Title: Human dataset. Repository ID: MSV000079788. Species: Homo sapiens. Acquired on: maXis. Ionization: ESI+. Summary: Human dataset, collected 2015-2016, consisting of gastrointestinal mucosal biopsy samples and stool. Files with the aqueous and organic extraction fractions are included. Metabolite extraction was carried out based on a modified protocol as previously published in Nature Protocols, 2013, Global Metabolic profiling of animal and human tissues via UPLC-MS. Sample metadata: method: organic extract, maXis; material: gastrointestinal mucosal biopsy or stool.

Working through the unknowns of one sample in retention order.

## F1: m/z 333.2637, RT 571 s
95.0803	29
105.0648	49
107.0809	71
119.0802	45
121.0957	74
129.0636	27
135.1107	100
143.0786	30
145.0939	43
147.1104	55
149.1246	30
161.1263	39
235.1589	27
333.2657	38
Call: By mass alone: 119.0802 C4H11N2O2+, 105.0648 C3H9N2O2+.

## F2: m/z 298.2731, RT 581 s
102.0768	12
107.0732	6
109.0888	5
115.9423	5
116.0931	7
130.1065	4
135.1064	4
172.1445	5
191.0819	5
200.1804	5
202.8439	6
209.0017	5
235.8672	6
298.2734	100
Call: No annotation.

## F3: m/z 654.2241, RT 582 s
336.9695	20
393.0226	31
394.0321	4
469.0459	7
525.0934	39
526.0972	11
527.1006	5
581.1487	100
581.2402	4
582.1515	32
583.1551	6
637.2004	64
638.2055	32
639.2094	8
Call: Losses from the precursor: NH3 to 637.2004. Candidate ion formulas, none certain: C36H36N3O7S+, score 0.12.

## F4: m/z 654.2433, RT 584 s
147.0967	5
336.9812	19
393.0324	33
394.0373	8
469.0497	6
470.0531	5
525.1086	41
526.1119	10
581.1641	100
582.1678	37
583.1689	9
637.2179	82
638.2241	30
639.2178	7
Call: Losses from the precursor: NH3 to 637.2179.

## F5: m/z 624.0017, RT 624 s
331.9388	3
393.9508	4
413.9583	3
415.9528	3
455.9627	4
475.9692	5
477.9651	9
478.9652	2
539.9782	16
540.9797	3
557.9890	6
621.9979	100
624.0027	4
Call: Likely inorganic or metal-containing ion.

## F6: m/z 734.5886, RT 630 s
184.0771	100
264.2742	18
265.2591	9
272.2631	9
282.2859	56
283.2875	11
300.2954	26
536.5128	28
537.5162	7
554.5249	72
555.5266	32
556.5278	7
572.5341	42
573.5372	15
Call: Losses from the precursor: C6H10O5 to 572.5341, C6H12O6 to 554.5249.

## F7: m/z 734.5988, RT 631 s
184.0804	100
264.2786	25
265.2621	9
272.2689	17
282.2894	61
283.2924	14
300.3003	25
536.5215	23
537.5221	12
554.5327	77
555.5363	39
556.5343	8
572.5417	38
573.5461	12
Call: Losses from the precursor: C6H10O5 to 572.5417, C6H12O6 to 554.5327.

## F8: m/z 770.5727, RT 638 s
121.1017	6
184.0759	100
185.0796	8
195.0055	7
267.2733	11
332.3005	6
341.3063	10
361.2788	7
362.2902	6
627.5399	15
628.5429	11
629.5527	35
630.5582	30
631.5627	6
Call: Ion formula probably C43H81NO8P+.
Peak assignments: 121.1017 = C9H13+; 184.0759 = C12H10NO+; 195.0055 = C5H8O6P+; 341.3063 = C21H41O3+; 362.2902 = C19H40NO5+; 627.5399 = C41H71O4+; 628.5429 = C37H75NO4P+; 629.5527 = C41H73O4+; 630.5582 = C37H77NO4P+

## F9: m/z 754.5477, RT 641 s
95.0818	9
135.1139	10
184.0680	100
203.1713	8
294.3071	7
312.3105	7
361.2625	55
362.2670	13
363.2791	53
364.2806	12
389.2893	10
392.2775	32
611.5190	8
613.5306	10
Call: Losses from the precursor: C2H8NO4P to 613.5306.

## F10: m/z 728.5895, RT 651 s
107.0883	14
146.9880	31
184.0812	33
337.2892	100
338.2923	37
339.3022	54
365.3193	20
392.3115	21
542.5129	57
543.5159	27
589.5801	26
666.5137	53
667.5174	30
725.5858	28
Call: Unassigned.

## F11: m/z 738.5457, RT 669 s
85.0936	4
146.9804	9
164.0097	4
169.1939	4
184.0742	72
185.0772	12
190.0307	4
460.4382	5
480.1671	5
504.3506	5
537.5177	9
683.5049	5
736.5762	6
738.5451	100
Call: Ion C42H77NO7P+, likely [M+H]+ of C42H76NO7P; structure open.
Peak assignments: 164.0097 = C4H7NO4P+; 169.1939 = C12H25+; 460.4382 = C27H58NO4+; 683.5049 = C39H72O7P+; 738.5451 = C42H77NO7P+ (precursor)

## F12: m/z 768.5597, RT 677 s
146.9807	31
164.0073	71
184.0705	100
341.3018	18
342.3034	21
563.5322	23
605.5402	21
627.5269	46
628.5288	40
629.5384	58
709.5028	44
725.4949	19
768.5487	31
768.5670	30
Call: Ion formula probably C43H79NO8P+. A better scan would help confirm this.
Peak assignments: 342.3034 = C20H40NO3+; 768.5487 = C43H79NO8P+ (precursor)

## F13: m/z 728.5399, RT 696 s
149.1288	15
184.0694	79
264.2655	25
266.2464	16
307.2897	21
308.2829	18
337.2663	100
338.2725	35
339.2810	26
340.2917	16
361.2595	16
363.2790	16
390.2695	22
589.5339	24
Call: Ion formula probably C44H75NO5P+. Another ion of the same compound would help confirm this.
Peak assignments: 266.2464 = C17H32NO+; 589.5339 = C42H69O+

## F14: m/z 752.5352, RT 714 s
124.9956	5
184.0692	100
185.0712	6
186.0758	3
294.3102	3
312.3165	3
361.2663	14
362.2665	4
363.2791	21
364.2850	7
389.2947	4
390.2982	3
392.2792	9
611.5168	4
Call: Composition C41H80KNO6P+; not identified further. Another ion of the same compound would help confirm this. Much of the strong signal is not assigned to this ion.

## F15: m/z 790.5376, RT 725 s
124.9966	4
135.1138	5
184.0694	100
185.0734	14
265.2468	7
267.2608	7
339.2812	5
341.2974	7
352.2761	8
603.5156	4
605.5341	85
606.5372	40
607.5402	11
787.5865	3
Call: Composition C45H77NO8P+; not identified further. A better scan would help confirm this.

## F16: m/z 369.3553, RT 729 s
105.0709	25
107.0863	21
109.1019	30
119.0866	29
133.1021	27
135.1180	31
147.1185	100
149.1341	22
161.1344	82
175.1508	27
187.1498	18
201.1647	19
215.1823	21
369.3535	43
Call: [M+H-2H2O]+ of C27H48O2; a weak lead is 5beta-cholestane-3alpha,7alpha-diol, CC(C)CCCC(C)C1CCC2C3C(O)CC4CC(O)CCC4(C)C3CCC12C or something close to it. Class: Steroids and steroid derivatives.
Peak assignments: 105.0709 = C8H9+; 107.0863 = C8H11+; 109.1019 = C8H13+; 119.0866 = C9H11+; 133.1021 = C10H13+; 135.1180 = C10H15+; 147.1185 = C11H15+; 149.1341 = C11H17+; 187.1498 = C14H19+; 201.1647 = C15H21+; 369.3535 = C27H45+ (precursor)
Ranked candidates for C27H48O2 [M+H-2H2O]+: 5-beta-cholestan-3-beta,6-beta-diol, CC(C)CCCC(C)C1CCC2C3CC(O)C4CC(O)CCC4(C)C3CCC12C: 0.13; CC(C)CCCC(C)C1CCC2C3CCC4CC(O)CC(O)C4(C)C3CCC12C: 0.06; 5beta-cholestane-3alpha,7alpha-diol, CC(C)CCCC(C)C1CCC2C3C(O)CC4CC(O)CCC4(C)C3CCC12C: 0.05; 5alpha-Hydroxycholesterol, CC(C)CCCC(C)C1CCC2C3CCC4(O)CC(O)CCC4(C)C3CCC12C: 0.05; none of these: 0.71

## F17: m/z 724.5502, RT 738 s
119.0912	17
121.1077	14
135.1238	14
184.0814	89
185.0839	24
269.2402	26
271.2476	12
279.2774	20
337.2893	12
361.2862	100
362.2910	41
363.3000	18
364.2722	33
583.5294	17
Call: Losses from the precursor: C2H8NO4P to 583.5294.

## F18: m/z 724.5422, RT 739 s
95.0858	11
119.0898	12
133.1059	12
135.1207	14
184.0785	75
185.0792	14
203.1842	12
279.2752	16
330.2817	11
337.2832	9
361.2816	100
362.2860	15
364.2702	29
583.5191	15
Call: Losses from the precursor: C2H8NO4P to 583.5191. By mass alone: 95.0858 C7H11+.

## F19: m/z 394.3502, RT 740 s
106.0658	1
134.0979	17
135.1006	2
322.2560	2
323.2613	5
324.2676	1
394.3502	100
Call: Ion C28H44N+, likely [M+H]+ of C28H43N; structure open. Class: Benzene and substituted derivatives.
Peak assignments: 134.0979 = C9H12N+; 322.2560 = C23H32N+; 394.3502 = C28H44N+ (precursor)
Ranked candidates for C28H43N [M+H]+: DODPA, CC(C)(C)CC(C)(C)c1ccc(Nc2ccc(C(C)(C)CC(C)(C)C)cc2)cc1: 0.30; CCCCCC(C)(C)c1ccc(Nc2ccc(C(C)(C)CCCCC)cc2)cc1: 0.12; CCC(C)(C)C(C)(C)c1ccc(Nc2ccc(C(C)(C)C(C)(C)CC)cc2)cc1: 0.04; none of these: 0.54

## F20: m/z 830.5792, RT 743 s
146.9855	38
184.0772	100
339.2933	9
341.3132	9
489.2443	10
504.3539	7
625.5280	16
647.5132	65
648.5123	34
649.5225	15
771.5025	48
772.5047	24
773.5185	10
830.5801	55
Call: Losses from the precursor: C3H9N to 771.5025.

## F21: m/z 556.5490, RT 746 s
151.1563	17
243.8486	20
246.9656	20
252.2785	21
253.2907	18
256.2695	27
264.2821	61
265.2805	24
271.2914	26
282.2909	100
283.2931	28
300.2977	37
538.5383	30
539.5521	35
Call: Losses from the precursor: H2O to 538.5383.

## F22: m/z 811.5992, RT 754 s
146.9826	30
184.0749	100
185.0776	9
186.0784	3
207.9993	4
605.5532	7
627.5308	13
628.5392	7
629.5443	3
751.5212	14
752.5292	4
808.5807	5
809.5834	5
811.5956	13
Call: A weak lead: PC 38:4, C46H84NO8P, [M+H]+. The selected precursor is its M+1 isotope peak.

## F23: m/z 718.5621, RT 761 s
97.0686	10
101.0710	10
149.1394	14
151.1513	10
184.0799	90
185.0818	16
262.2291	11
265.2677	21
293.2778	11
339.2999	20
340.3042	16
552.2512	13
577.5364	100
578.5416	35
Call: By mass alone: 149.1394 C5H17N4O+, 101.0710 C4H9N2O+.

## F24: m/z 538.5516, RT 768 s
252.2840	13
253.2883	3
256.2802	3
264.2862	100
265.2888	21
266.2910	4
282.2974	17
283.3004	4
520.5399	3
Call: Ion formula probably C35H72NO2+. A better scan would help confirm this. Much of the strong signal is not assigned to this ion.

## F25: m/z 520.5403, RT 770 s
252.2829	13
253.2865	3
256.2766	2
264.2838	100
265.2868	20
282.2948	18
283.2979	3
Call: Candidate ion formulas, none certain: C35H70NO+, score 0.39.

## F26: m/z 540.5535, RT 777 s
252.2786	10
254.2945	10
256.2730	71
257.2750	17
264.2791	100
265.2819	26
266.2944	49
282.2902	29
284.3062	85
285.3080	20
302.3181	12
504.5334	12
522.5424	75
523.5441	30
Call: Losses from the precursor: H2O to 522.5424, 2 H2O to 504.5334.

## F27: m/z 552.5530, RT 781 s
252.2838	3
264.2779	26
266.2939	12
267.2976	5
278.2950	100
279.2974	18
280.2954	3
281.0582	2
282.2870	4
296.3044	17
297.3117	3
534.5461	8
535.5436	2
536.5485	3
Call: Candidate ion formulas, none certain: C39H70N+, score 0.09.

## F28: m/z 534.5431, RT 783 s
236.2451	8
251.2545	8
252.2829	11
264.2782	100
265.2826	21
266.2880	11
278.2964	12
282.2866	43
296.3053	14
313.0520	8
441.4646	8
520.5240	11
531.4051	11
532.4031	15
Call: No confident match or formula.

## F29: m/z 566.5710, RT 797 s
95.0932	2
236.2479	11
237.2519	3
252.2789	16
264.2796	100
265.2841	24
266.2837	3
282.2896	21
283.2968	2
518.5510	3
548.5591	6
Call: Candidate ion formulas, none certain: C40H72N+, score 0.39.
